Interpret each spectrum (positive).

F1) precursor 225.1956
225.197 | 999 C13H25N2O+ (precursor); 207.174 | 57; 207.137 | 71; 197.096 | 125; 193.122 | 27; 189.163 | 28; 189.128 | 15; 183.173 | 30 C12H23O+ loss of CH2N2; 179.179 | 44; 179.143 | 31 C12H19O+ loss of CH6N2; 167.143 | 60 C11H19O+ loss of C2H6N2; 165.164 | 19 C12H21+ loss of CH4N2O; 165.127 | 62 C11H17O+ loss of C2H8N2; 165.070 | 20; 161.132 | 24 C12H17+ loss of CH8N2O; 155.117 | 432 C8H15N2O+ loss of C5H10; 151.111 | 51 C10H15O+ loss of C3H10N2; 149.132 | 58 C11H17+ loss of C2H8N2O; 147.117 | 28 C11H15+ loss of C2H10N2O; 141.091 | 24; 141.055 | 16; 137.132 | 27 C10H17+ loss of C3H8N2O; 137.096 | 61 C9H13O+ loss of C4H12N2; 135.117 | 17; 133.101 | 39 C10H13+ loss of C3H12N2O; 127.075 | 28; 126.091 | 31 C7H12NO+ loss of C6H13N; 123.116 | 65 C9H15+; 123.080 | 35 C8H11O+; 121.101 | 34 C9H13+; 113.059 | 58; 109.101 | 73 C8H13+; 109.064 | 24 C7H9O+; 107.085 | 24 C8H11+; 105.069 | 15; 95.085 | 43 C7H11+
ID: Ion C13H25N2O+, likely [M+H]+ of C13H24N2O; structure open. Estimated probability 0.75. It comes off at 420 s.

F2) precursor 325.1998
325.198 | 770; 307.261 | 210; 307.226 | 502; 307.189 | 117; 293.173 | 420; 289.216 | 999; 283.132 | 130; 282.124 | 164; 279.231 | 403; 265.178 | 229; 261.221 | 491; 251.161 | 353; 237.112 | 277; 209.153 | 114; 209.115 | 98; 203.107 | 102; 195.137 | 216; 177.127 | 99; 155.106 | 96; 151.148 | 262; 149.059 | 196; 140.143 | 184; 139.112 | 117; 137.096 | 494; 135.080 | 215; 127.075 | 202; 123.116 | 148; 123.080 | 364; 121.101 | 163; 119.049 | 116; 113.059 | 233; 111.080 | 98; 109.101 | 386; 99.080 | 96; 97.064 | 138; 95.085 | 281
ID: Neutral losses: H2O to 307.189, CH4O to 293.173. By mass alone: 151.148 C11H19+, 140.143 C9H18N+, 139.112 C9H15O+, 123.116 C9H15+, 121.101 C9H13+, 109.101 C8H13+, 95.085 C7H11+. It comes off at 421 s.

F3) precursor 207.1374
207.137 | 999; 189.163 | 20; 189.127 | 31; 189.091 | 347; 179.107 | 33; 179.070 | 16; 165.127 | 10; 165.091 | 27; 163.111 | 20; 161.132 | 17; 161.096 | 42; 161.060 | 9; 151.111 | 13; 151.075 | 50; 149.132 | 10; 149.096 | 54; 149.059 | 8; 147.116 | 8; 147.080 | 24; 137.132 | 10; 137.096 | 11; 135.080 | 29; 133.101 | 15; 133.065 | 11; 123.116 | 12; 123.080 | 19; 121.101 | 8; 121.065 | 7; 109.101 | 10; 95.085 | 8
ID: Ion formula C13H19O2+; adduct and structure open. It comes off at 425 s.

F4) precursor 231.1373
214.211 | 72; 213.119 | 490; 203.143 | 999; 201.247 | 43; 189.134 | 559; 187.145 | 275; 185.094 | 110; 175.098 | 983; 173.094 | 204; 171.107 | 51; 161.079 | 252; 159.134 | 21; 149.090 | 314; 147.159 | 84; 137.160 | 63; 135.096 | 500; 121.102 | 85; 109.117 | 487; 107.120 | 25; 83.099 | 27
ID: Ion formula probably C15H19O2+. Some main peaks are unassigned, so the spectrum may be mixed. It comes off at 429 s.

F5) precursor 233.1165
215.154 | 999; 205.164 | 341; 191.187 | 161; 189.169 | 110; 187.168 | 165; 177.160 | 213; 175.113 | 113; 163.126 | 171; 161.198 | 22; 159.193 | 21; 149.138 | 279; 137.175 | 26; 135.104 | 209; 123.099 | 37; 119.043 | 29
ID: Ion formula C14H17O3+; adduct and structure open. This scan alone may not settle the call. Some main peaks are unassigned, so the spectrum may be mixed. It comes off at 436 s.

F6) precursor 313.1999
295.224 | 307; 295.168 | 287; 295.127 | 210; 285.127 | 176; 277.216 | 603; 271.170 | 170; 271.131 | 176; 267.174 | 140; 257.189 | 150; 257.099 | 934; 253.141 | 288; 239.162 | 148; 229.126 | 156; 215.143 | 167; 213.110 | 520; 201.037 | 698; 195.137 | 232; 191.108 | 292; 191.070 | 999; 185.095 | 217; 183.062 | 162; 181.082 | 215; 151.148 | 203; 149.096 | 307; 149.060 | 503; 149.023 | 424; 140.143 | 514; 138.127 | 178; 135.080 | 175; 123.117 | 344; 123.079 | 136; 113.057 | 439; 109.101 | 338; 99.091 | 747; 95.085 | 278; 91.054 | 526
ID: Ion formula probably C17H29O5+. The call may need more than this one scan. It comes off at 437 s.

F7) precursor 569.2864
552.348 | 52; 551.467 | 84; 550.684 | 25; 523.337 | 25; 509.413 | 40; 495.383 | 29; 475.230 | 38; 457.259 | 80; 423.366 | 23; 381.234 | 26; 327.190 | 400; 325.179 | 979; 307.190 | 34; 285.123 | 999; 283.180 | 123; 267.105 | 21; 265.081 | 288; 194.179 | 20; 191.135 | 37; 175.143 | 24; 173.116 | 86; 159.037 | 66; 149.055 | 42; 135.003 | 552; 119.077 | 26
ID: Ion formula probably C36H41O6+. This scan alone may not settle the call. Some main peaks are unassigned, so the spectrum may be mixed. It comes off at 440 s.

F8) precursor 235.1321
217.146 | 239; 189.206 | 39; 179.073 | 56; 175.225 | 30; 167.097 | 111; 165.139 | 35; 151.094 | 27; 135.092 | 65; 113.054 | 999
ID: Ion formula C14H19O3+; adduct and structure open. This scan alone may not settle the call. Some main peaks are unassigned, so the spectrum may be mixed. It comes off at 444 s.

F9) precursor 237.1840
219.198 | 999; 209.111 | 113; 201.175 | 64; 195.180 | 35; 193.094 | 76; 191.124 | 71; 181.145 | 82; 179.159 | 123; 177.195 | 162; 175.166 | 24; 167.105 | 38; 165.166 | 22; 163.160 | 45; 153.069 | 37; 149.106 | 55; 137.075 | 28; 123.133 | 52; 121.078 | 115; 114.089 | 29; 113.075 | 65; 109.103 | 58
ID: Ion formula C15H25O2+; adduct and structure open. This scan alone may not settle the call. Some main peaks are unassigned, so the spectrum may be mixed. It comes off at 445 s.

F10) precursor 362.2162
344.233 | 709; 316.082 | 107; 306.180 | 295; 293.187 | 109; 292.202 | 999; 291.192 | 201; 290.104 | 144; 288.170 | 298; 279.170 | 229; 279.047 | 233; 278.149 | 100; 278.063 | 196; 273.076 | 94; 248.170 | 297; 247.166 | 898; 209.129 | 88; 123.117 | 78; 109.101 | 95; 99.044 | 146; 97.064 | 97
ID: By mass alone: 123.117 C9H15+, 109.101 C8H13+. It comes off at 445 s.

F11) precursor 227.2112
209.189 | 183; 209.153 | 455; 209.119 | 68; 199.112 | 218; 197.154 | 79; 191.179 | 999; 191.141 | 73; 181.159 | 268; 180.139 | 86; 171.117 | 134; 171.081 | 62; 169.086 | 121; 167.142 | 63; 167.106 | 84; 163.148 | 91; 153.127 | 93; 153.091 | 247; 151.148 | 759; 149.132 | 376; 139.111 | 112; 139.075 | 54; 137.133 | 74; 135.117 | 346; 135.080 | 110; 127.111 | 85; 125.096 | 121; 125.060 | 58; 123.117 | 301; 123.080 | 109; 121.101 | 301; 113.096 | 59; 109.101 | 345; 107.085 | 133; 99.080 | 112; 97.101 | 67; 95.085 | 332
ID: By mass alone: 151.148 C11H19+, 137.133 C10H17+, 123.117 C9H15+, 113.096 C7H13O+, 109.101 C8H13+, 97.101 C7H13+, 95.085 C7H11+. It comes off at 447 s.

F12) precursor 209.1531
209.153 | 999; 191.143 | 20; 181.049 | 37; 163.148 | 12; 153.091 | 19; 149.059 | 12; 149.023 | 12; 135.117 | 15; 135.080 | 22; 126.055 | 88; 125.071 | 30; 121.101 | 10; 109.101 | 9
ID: Ion C13H21O2+, likely [M+H]+ of C13H20O2; structure open. It comes off at 465 s.

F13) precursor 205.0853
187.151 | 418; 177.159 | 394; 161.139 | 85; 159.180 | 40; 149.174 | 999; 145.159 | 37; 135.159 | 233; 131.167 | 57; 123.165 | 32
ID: Ion formula probably C12H13O3+. This scan alone may not settle the call. Some main peaks are unassigned, so the spectrum may be mixed. It comes off at 472 s.

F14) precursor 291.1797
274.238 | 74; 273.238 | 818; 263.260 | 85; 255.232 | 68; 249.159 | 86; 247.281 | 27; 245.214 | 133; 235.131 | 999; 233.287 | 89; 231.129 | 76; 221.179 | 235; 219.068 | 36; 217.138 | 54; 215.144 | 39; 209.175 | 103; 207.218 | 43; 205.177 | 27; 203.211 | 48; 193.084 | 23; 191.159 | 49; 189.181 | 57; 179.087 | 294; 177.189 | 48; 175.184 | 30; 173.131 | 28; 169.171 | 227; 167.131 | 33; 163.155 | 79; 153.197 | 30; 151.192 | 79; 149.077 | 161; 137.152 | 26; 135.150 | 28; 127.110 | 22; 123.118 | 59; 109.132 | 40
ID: By mass alone: 169.171 C10H21N2+, 163.155 C6H19N4O+. It comes off at 473 s.

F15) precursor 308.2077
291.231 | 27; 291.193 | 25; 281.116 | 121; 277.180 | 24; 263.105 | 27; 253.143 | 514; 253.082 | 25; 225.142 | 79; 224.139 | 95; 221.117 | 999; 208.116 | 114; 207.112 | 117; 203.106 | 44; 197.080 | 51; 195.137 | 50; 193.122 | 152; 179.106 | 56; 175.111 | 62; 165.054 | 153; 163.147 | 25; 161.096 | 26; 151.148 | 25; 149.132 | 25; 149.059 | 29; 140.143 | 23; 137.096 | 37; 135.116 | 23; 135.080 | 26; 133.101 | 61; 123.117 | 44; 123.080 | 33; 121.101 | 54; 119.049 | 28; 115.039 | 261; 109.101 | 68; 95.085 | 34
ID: By mass alone: 133.101 C10H13+, 121.101 C9H13+, 109.101 C8H13+. It comes off at 473 s.

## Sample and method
Organism or sample type: Homo sapiens
MS platform: LTQ Orbitrap Velos
Sample: method: lipidomics, positive mode, HSS T3 column, LTQ Orbitrap Velos; extract: MPLEx chloroform phase (lipids); time: 0 h; treatment: mock infection; material: primary human microvascular endothelial cells
Data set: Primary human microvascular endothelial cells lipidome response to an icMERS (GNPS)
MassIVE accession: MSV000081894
